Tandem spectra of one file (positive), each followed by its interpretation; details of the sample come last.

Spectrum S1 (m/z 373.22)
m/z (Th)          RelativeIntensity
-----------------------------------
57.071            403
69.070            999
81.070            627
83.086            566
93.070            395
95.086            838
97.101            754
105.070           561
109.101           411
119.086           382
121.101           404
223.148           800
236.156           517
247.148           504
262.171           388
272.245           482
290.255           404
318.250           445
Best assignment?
By mass alone: 119.086 C9H11+, 109.101 C8H13+, 105.070 C8H9+, 97.101 C7H13+, 95.086 C7H11+, 93.070 C7H9+. No formula scored well. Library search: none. RT 51.3 min.

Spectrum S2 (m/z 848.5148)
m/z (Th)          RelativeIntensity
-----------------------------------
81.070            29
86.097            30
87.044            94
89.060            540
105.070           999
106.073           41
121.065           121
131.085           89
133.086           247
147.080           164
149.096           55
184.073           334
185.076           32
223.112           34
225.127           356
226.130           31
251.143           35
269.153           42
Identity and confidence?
By mass alone: 149.096 C10H13O+, 133.086 C6H13O3+, 131.085 C10H11+, 121.065 C8H9O+, 105.070 C8H9+, 89.060 C4H9O2+. Commonly read as 133.086 (polyethylene glycol unit), 89.060 (polyethylene glycol unit), though other structures fit. No formula scored well. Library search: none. RT 51.3 min.

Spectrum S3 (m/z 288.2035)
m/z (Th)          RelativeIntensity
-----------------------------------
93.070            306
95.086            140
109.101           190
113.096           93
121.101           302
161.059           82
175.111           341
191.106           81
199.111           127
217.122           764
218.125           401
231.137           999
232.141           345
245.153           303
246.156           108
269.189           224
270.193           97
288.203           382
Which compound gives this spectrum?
By mass alone: 113.096 C7H13O+, 109.101 C8H13+, 95.086 C7H11+, 93.070 C7H9+. No formula scored well. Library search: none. RT 51.3 min.

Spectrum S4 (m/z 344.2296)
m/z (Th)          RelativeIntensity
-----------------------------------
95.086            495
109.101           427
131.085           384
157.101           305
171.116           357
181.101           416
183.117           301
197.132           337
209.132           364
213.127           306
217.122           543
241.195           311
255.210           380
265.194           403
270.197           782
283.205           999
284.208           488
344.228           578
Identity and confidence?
By mass alone: 131.085 C10H11+, 109.101 C8H13+, 95.086 C7H11+. No formula scored well. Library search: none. RT 51.3 min.

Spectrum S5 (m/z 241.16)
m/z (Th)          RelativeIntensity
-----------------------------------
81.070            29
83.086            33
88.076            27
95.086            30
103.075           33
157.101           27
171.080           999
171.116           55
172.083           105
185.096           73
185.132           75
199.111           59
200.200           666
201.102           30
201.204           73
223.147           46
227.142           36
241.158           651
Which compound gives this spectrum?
By mass alone: 171.116 C13H15+, 171.080 C12H11O+. No formula scored well. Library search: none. RT 51.4 min.

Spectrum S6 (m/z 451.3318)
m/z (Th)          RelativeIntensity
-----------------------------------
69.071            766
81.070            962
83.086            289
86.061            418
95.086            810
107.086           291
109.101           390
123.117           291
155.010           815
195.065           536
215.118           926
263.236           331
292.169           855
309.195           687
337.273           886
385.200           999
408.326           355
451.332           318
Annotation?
By mass alone: 123.117 C9H15+, 109.101 C8H13+, 107.086 C8H11+, 95.086 C7H11+. No formula scored well. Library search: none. RT 51.4 min.

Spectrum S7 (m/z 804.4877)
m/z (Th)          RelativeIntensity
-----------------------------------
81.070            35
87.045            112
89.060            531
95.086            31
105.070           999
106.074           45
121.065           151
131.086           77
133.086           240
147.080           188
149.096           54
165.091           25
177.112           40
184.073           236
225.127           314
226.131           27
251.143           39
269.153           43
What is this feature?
By mass alone: 149.096 C10H13O+, 133.086 C6H13O3+, 131.086 C10H11+, 121.065 C8H9O+, 105.070 C8H9+. Commonly read as 133.086 (polyethylene glycol unit), though other structures fit. No formula scored well. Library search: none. RT 51.4 min.

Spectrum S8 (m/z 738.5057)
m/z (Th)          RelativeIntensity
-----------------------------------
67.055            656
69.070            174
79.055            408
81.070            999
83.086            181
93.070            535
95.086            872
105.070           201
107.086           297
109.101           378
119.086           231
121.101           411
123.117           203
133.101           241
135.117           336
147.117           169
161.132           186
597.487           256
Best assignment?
By mass alone: 161.132 C12H17+, 147.117 C11H15+, 135.117 C10H15+, 133.101 C10H13+, 123.117 C9H15+, 119.086 C9H11+, 109.101 C8H13+, 107.086 C8H11+, 105.070 C8H9+, 95.086 C7H11+, 93.070 C7H9+. No formula scored well. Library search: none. RT 51.5 min.

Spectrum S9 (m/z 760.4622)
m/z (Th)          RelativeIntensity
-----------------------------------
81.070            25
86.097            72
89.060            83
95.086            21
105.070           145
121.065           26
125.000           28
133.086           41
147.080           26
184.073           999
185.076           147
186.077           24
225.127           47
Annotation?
By mass alone: 105.070 C8H9+, 89.060 C4H9O2+. No formula scored well. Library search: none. RT 51.5 min.

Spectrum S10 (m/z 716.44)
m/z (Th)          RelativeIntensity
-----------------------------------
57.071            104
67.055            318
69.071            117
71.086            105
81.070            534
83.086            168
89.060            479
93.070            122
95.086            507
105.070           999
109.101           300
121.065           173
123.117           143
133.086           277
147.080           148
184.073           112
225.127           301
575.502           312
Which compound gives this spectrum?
By mass alone: 133.086 C6H13O3+, 123.117 C9H15+, 121.065 C8H9O+, 109.101 C8H13+, 105.070 C8H9+, 95.086 C7H11+, 93.070 C7H9+. Commonly read as 133.086 (polyethylene glycol unit), though other structures fit. No formula scored well. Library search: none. RT 51.7 min.

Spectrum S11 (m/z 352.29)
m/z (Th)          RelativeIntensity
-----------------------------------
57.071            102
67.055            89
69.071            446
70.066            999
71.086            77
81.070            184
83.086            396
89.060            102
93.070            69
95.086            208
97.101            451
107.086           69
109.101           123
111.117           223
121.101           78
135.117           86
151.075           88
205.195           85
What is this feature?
By mass alone: 151.075 C9H11O2+, 135.117 C10H15+, 111.117 C8H15+, 109.101 C8H13+, 107.086 C8H11+, 97.101 C7H13+, 95.086 C7H11+, 93.070 C7H9+. No formula scored well. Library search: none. RT 51.7 min.

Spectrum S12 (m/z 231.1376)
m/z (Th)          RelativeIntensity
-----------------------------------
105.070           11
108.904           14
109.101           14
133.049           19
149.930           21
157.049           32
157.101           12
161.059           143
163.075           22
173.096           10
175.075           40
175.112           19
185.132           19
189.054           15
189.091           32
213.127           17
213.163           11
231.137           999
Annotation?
By mass alone: 157.101 C12H13+, 109.101 C8H13+, 105.070 C8H9+. No formula scored well. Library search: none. RT 51.8 min.

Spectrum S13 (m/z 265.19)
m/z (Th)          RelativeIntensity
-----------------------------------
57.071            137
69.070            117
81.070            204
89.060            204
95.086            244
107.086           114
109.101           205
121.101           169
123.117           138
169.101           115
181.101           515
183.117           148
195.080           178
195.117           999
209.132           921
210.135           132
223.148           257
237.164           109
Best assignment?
By mass alone: 123.117 C9H15+, 109.101 C8H13+, 107.086 C8H11+, 95.086 C7H11+, 89.060 C4H9O2+. Commonly read as 89.060 (polyethylene glycol unit), though other structures fit. No formula scored well. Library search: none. RT 51.8 min.

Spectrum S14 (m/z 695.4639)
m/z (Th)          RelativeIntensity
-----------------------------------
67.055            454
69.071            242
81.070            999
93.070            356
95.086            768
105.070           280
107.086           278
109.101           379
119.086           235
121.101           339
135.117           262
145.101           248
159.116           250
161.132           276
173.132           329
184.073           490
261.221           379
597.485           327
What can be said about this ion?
By mass alone: 173.132 C13H17+, 161.132 C12H17+, 159.116 C12H15+, 145.101 C11H13+, 135.117 C10H15+, 119.086 C9H11+, 109.101 C8H13+, 107.086 C8H11+, 105.070 C8H9+, 95.086 C7H11+, 93.070 C7H9+. No formula scored well. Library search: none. RT 51.8 min.

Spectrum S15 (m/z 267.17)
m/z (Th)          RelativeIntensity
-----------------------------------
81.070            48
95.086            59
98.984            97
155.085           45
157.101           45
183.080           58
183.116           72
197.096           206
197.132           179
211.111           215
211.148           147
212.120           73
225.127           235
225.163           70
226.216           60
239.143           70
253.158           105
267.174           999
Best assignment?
By mass alone: 157.101 C12H13+, 95.086 C7H11+. No formula scored well. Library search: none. RT 51.9 min.

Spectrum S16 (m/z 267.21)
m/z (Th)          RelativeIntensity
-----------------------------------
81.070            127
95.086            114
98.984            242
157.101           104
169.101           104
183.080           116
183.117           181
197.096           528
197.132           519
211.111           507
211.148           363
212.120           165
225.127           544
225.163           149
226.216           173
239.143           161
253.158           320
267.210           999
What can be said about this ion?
By mass alone: 169.101 C13H13+, 157.101 C12H13+, 95.086 C7H11+. No formula scored well. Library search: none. RT 51.9 min.

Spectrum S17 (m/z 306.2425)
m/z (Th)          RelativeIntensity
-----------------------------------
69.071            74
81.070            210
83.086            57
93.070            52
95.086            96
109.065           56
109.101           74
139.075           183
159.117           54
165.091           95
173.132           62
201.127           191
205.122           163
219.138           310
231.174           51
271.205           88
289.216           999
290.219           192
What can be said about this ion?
By mass alone: 173.132 C13H17+, 159.117 C12H15+, 109.101 C8H13+, 109.065 C7H9O+, 95.086 C7H11+, 93.070 C7H9+. No formula scored well. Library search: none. RT 51.9 min.

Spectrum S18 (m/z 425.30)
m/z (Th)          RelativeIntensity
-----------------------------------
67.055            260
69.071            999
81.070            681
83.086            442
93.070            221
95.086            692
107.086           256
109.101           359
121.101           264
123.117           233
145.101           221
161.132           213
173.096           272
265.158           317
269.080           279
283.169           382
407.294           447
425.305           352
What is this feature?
By mass alone: 161.132 C12H17+, 145.101 C11H13+, 123.117 C9H15+, 109.101 C8H13+, 107.086 C8H11+, 95.086 C7H11+, 93.070 C7H9+. No formula scored well. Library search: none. RT 52.0 min.

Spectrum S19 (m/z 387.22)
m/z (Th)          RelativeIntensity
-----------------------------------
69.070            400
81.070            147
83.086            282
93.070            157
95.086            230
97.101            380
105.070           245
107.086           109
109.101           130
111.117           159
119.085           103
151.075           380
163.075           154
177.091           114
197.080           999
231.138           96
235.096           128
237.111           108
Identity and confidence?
By mass alone: 119.085 C9H11+, 111.117 C8H15+, 109.101 C8H13+, 107.086 C8H11+, 105.070 C8H9+, 97.101 C7H13+, 95.086 C7H11+, 93.070 C7H9+. No formula scored well. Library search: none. RT 52.2 min.

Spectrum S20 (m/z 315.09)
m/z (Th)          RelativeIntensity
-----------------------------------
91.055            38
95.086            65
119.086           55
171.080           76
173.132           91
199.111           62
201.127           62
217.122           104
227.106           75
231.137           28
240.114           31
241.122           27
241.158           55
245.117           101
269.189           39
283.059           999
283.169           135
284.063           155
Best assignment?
By mass alone: 173.132 C13H17+, 119.086 C9H11+, 95.086 C7H11+. No formula scored well. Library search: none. RT 52.3 min.

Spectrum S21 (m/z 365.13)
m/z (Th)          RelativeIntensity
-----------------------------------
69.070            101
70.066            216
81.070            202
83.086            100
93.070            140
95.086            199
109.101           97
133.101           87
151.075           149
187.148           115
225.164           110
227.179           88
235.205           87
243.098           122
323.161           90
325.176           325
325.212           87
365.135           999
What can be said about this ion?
By mass alone: 151.075 C9H11O2+, 133.101 C10H13+, 109.101 C8H13+, 95.086 C7H11+, 93.070 C7H9+. No formula scored well. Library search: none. RT 52.3 min.

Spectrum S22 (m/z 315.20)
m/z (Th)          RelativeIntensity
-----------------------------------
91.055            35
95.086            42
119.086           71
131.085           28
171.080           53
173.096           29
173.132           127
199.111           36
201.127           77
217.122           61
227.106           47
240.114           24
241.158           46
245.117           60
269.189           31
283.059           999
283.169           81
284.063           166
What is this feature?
No formula scored well. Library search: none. RT 52.3 min.

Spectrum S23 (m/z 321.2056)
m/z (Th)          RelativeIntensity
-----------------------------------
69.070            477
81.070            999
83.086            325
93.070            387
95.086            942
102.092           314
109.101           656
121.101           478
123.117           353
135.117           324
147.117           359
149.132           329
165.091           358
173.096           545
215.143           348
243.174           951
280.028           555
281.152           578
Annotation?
By mass alone: 149.132 C11H17+, 147.117 C11H15+, 135.117 C10H15+, 123.117 C9H15+, 109.101 C8H13+, 102.092 C5H12NO+, 95.086 C7H11+, 93.070 C7H9+. No formula scored well. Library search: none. RT 52.3 min.

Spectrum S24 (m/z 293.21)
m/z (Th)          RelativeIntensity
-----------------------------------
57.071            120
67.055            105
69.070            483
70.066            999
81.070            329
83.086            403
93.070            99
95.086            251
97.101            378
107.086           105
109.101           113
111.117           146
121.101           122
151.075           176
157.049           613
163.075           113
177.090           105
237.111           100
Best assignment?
By mass alone: 111.117 C8H15+, 109.101 C8H13+, 107.086 C8H11+, 97.101 C7H13+, 95.086 C7H11+, 93.070 C7H9+, 83.086 C6H11+. No formula scored well. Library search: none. RT 52.3 min.

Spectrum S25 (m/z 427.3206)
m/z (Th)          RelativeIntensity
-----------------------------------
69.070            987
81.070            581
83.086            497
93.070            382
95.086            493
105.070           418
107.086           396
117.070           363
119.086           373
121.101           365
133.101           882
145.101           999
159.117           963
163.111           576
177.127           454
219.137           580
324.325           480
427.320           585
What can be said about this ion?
By mass alone: 163.111 C11H15O+, 159.117 C12H15+, 145.101 C11H13+, 133.101 C10H13+, 119.086 C9H11+, 117.070 C9H9+, 107.086 C8H11+, 105.070 C8H9+, 95.086 C7H11+, 93.070 C7H9+. No formula scored well. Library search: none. RT 52.4 min.

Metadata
Organism: Aspergillus wentii
Acquired on: Q Exactive
Project: FAC-MS A terreus
Tags: FAC-MS
Accession: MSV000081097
